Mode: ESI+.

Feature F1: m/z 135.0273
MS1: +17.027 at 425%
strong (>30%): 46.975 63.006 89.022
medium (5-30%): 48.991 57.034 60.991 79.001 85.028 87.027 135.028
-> Mass differences fit CH2O2 to 89.022. By mass alone: 85.028 C4H5O2+, 57.034 C3H5O+. No formula scored well. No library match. tR 6.2 min. CE 50.

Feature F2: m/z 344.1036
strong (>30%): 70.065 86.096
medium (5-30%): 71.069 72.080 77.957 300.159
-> Best ion formula, uncertain: C12H23KN3O4S+. Another ion of the same compound would help confirm this. Confidence 0.80. tR 6.2 min. CE 50.
Peak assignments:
86.096: C5H12N+
72.080: C4H10N+
70.065: C4H8N+

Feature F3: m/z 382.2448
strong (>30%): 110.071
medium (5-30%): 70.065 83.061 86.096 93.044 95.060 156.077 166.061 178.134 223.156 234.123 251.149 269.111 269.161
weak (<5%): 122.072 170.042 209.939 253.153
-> [M+H]+ of C18H31N5O4; a weak lead is CCC(C)C(N)C(=O)NC(Cc1cnc[nH]1)C(=O)NC(CC(C)C)C(=O)O or something close to it. Likely class: Polypeptides. Confidence 0.52. tR 6.2 min. CE 50.
Peak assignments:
269.161: C12H21N4O3+ (loss of C6H11NO)
251.149: C12H19N4O2+ (loss of C6H13NO2)
234.123: C12H16N3O2+ (loss of C6H16N2O2)
223.156: C11H19N4O+ (loss of C7H13NO3)
178.134: C10H16N3+
166.061: C7H8N3O2+
156.077: C6H10N3O2+
110.071: C5H8N3+
95.060: C5H7N2+
93.044: C5H5N2+
86.096: C5H12N+
83.061: C4H7N2+
70.065: C4H8N+
Possible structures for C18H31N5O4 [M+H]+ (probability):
CC(C)CC(N)C(=O)NC(Cc1cnc[nH]1)C(=O)NC(CC(C)C)C(=O)O: 0.15
CCC(C)C(NC(=O)C(Cc1cnc[nH]1)NC(=O)C(N)CC(C)C)C(=O)O: 0.09
CCC(C)C(N)C(=O)NC(Cc1cnc[nH]1)C(=O)NC(CC(C)C)C(=O)O: 0.05
CCC(C)C(N)C(=O)NC(Cc1cnc[nH]1)C(=O)NC(C(=O)O)C(C)CC: 0.04
something else: 0.67

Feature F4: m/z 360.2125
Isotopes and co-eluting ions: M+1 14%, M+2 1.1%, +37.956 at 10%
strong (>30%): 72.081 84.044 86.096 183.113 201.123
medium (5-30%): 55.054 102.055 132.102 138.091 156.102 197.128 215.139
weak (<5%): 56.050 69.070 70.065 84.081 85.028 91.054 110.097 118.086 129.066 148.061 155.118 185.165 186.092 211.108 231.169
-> [M+H]+ of C16H29N3O6; a weak lead is Glu-Val-Leu, CC(C)CC(NC(=O)C(NC(=O)C(N)CCC(=O)O)C(C)C)C(=O)O or something close to it. Likely class: Polypeptides. Confidence 0.52. tR 6.2 min. CE 50.
Peak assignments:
215.139: C10H19N2O3+ (loss of C6H11NO3)
201.123: C9H17N2O3+ (loss of C7H13NO3)
197.128: C10H17N2O2+ (loss of C6H13NO4)
183.113: C9H15N2O2+ (loss of C7H15NO4)
156.102: C8H14NO2+
138.091: C8H12NO+
132.102: C6H14NO2+
118.086: C5H12NO2+
102.055: C4H8NO2+
86.096: C5H12N+
84.044: C4H6NO+
72.081: C4H10N+
56.050: C3H6N+
55.054: C4H7+
Possible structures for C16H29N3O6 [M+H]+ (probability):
Glu-Val-Ile, CCC(C)C(NC(=O)C(NC(=O)C(N)CCC(=O)O)C(C)C)C(=O)O: 0.30
Glu-Val-Leu, CC(C)CC(NC(=O)C(NC(=O)C(N)CCC(=O)O)C(C)C)C(=O)O: 0.10
something else: 0.60

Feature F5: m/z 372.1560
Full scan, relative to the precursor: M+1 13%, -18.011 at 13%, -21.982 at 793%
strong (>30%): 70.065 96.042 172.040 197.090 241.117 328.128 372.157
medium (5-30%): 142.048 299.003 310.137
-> [M+Na]+ of C14H27N3O5S; a weak lead is Thr-Val-Met, CSCCC(NC(=O)C(NC(=O)C(N)C(C)O)C(C)C)C(=O)O or something close to it. Confidence 0.57. tR 6.2 min. CE 50.
Peak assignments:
372.157: precursor
310.137: C12H21N3NaO5+ (loss of C2H6S)
241.117: C9H18N2NaO4+ (loss of C5H9NOS)
197.090: C7H14N2NaO3+ (loss of C7H13NO2S)
142.048: C4H9NNaO3+
96.042: C3H7NNaO+
70.065: C4H8N+
Possible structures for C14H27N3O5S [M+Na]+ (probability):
Thr-Val-Met, CSCCC(NC(=O)C(NC(=O)C(N)C(C)O)C(C)C)C(=O)O: 0.57
something else: 0.43

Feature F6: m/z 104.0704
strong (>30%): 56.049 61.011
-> Likely formula C4H9NO2 ([M+H]+, ion C4H10NO2+). Some main peaks are unassigned, so the spectrum may be mixed. The spectrum may be mixed. tR 6.2 min. CE 50.

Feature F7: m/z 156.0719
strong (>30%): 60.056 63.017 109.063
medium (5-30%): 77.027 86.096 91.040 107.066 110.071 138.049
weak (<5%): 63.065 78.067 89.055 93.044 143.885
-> No formula scored well. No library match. tR 6.2 min. CE 50.

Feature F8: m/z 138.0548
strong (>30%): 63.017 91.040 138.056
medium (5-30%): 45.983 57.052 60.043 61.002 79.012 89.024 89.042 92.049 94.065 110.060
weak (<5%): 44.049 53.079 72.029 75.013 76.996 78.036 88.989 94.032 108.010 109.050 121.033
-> Composition C7H8NO2+; not identified further. Some main peaks are unassigned, so the spectrum may be mixed. The spectrum may be mixed. tR 6.2 min. CE 50.

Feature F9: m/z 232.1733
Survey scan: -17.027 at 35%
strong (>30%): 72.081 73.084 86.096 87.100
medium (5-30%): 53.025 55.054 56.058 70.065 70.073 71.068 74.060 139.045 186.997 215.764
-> [M+H]+ of C11H22N2O3; a weak lead is ValylIsoleucine, CCC(C)C(NC(=O)C(N)C(C)C)C(=O)O or something close to it. Likely class: Carboxylic acids and derivatives. The selected precursor is its M+1 isotope peak. Confidence 0.51. tR 6.2 min. CE 50.

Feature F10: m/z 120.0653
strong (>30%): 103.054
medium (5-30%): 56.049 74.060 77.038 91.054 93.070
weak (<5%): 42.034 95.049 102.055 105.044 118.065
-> Composition C4H10NO3+; not identified further. The spectrum may be mixed. tR 6.2 min. CE 50.

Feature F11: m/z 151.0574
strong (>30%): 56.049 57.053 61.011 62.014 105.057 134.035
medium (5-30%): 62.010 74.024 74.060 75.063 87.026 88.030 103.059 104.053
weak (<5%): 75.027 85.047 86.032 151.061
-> By mass alone: 74.060 C3H8NO+, 74.024 C2H4NO2+, 56.049 C3H6N+. No formula scored well. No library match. The spectrum may be mixed. tR 6.2 min. CE 50.

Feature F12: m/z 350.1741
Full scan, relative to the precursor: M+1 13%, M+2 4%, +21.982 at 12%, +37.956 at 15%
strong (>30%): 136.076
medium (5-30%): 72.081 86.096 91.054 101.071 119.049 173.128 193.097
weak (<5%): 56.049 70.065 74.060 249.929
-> [M+H]+ of C14H27N3O5S; a weak lead is Thr-Val-Met, CSCCC(NC(=O)C(NC(=O)C(N)C(C)O)C(C)C)C(=O)O or something close to it. Likely class: Carboxylic acids and derivatives. This scan alone may not settle the call. Confidence 0.58. tR 6.2 min. CE 50.
Peak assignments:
173.128: C8H17N2O2+ (loss of C6H11NO3S)
136.076: C8H10NO+
119.049: C8H7O+
101.071: C4H9N2O+
91.054: C7H7+
86.096: C5H12N+
74.060: C3H8NO+
72.081: C4H10N+
56.049: C3H6N+
Possible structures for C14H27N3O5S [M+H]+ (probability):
Thr-Val-Met, CSCCC(NC(=O)C(NC(=O)C(N)C(C)O)C(C)C)C(=O)O: 0.58
Val-Thr-Met, CSCCC(NC(=O)C(NC(=O)C(N)C(C)C)C(C)O)C(=O)O: 0.04
something else: 0.38

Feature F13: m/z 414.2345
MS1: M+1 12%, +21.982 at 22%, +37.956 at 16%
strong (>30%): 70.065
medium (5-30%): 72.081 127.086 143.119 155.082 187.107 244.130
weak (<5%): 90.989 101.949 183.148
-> [M+H]+ of C18H31N5O6; a weak lead is CC(N)C(=O)NC(C(=O)NCC(=O)N1CCCC1C(=O)NC(C)C(=O)O)C(C)C or something close to it. Likely class: Polypeptides. Confidence 0.51. tR 6.2 min. CE 50.
Peak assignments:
244.130: C10H18N3O4+ (loss of C8H14N2O2)
187.107: C8H15N2O3+
155.082: C7H11N2O2+
143.119: C7H15N2O+
127.086: C6H11N2O+
72.081: C4H10N+
70.065: C4H8N+
Possible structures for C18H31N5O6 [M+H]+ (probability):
CC(N)C(=O)NC(C(=O)NCC(=O)N1CCCC1C(=O)NC(C)C(=O)O)C(C)C: 0.39
CC(NC(=O)C1CCCN1C(=O)CNC(=O)C(C)NC(=O)C(N)C(C)C)C(=O)O (in silico): 0.03
something else: 0.58

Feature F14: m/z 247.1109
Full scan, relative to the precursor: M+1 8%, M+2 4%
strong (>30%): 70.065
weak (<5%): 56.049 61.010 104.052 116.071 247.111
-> Likely Methionylproline, CSCCC(N)C(=O)N1CCCC1C(=O)O or a close isomer (C10H18N2O3S, [M+H]+). Likely class: Carboxylic acids and derivatives. Confidence 0.73. tR 6.2 min. CE 50.
Peak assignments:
247.111: precursor
70.065: C4H8N+ (loss of C6H11NO3S)
Possible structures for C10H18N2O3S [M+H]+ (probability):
Methionylproline, CSCCC(N)C(=O)N1CCCC1C(=O)O: 0.73
Prolyl-Methionine, CSCCC(NC(=O)C1CCCN1)C(=O)O: 0.04
something else: 0.23

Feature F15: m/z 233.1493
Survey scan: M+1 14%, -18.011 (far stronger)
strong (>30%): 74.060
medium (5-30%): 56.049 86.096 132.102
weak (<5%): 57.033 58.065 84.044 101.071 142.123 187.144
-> Likely formula C10H20N2O4 ([M+H]+, ion C10H21N2O4+). Likely class: Carboxylic acids and derivatives. Confidence 0.99. tR 6.2 min. CE 50.
Peak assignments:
187.144: C9H19N2O2+ (loss of CH2O2)
132.102: C6H14NO2+ (loss of C4H7NO2)
86.096: C5H12N+ (loss of C5H9NO4)
74.060: C3H8NO+ (loss of C7H13NO3)
58.065: C3H8N+ (loss of C7H13NO4)
56.049: C3H6N+ (loss of C7H15NO4)
Possible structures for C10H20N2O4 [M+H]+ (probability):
Threonylleucine, CC(C)CC(NC(=O)C(N)C(C)O)C(=O)O: 0.30
Thr-Ile, CCC(C)C(NC(=O)C(N)C(C)O)C(=O)O: 0.10
something else: 0.60

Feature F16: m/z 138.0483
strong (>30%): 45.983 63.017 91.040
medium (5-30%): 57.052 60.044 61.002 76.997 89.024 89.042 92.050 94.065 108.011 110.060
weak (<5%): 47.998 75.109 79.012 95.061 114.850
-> Mass differences fit C2H5NO2 to 63.017. No formula scored well. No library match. tR 6.2 min. CE 50.

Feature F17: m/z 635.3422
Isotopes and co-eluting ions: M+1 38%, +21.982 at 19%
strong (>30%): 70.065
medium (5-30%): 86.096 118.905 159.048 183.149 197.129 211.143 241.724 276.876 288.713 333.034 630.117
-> By mass alone: 86.096 C5H12N+, 70.065 C4H8N+. Often a marker: 86.096 (leucine or isoleucine immonium), 70.065 (proline immonium); isomers are possible. No formula scored well. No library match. tR 6.2 min. CE 50.

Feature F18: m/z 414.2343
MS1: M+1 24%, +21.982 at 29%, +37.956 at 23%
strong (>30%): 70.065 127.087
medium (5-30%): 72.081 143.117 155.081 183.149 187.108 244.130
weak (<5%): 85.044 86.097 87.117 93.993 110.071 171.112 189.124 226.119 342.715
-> [M+H]+ of C18H31N5O6; a weak lead is CC(N)C(=O)NC(C(=O)NCC(=O)N1CCCC1C(=O)NC(C)C(=O)O)C(C)C or something close to it. Likely class: Polypeptides. Confidence 0.51. tR 6.2 min. CE 50.
Peak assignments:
244.130: C10H18N3O4+ (loss of C8H14N2O2)
187.108: C8H15N2O3+
183.149: C10H19N2O+
155.081: C7H11N2O2+
143.117: C7H15N2O+
127.087: C6H11N2O+
72.081: C4H10N+
70.065: C4H8N+
Possible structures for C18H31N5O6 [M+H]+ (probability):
CC(N)C(=O)NC(C(=O)NCC(=O)N1CCCC1C(=O)NC(C)C(=O)O)C(C)C: 0.39
CC(NC(=O)C1CCCN1C(=O)CNC(=O)C(C)NC(=O)C(N)C(C)C)C(=O)O (in silico): 0.03
something else: 0.58

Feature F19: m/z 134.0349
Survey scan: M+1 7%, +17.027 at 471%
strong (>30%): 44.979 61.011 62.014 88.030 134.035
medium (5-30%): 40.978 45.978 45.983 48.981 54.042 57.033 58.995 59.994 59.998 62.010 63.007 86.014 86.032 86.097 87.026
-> Composition C5H9O2S+; not identified further. The selected precursor is its M+1 isotope peak. tR 6.2 min. CE 50.

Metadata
Species: Escherichia coli
Mass spectrometer: Thermo Orbitrap Exploris 240
Sample: time: 2 h; material: culture supernatant; dose: 4x MIC; strain: clinical isolate
Project: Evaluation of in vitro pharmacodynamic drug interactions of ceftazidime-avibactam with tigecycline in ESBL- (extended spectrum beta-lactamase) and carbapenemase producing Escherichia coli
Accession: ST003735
